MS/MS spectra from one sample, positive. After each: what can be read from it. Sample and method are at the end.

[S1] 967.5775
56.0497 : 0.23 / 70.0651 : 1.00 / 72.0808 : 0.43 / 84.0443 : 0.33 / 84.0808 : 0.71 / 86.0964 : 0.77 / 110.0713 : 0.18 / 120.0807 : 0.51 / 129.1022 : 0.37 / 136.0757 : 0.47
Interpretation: By mass alone: 136.0757 C8H10NO+, 129.1022 C6H13N2O+, 120.0807 C8H10N+, 110.0713 C5H8N3+, 86.0964 C5H12N+, 84.0808 C5H10N+, 84.0443 C4H6NO+, 72.0808 C4H10N+, 70.0651 C4H8N+, 56.0497 C3H6N+. Eluted at 5.0 min.

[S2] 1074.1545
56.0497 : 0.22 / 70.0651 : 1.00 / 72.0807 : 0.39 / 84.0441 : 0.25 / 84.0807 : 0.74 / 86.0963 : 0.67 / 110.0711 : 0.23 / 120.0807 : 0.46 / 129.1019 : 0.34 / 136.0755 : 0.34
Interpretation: By mass alone: 136.0755 C8H10NO+, 129.1019 C6H13N2O+, 120.0807 C8H10N+, 110.0711 C5H8N3+, 86.0963 C5H12N+, 84.0807 C5H10N+, 84.0441 C4H6NO+, 72.0807 C4H10N+, 70.0651 C4H8N+, 56.0497 C3H6N+. Eluted at 5.0 min.

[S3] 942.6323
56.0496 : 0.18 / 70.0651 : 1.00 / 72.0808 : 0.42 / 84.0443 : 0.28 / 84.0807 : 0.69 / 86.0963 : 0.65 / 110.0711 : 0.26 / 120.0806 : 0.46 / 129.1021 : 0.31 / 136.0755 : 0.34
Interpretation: By mass alone: 136.0755 C8H10NO+, 129.1021 C6H13N2O+, 120.0806 C8H10N+, 110.0711 C5H8N3+, 86.0963 C5H12N+, 84.0807 C5H10N+, 84.0443 C4H6NO+, 72.0808 C4H10N+, 70.0651 C4H8N+, 56.0496 C3H6N+. Eluted at 5.0 min.

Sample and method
Sample origin: Mus musculus
Mass spectrometer: Q Exactive
Study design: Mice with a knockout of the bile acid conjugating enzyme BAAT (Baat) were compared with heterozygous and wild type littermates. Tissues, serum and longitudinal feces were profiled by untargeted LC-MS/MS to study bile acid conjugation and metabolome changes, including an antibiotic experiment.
Extract: 70% methanol
Genotype: wild type
Material: ileum
Dataset: BAAT knockout mouse metabolome
Repository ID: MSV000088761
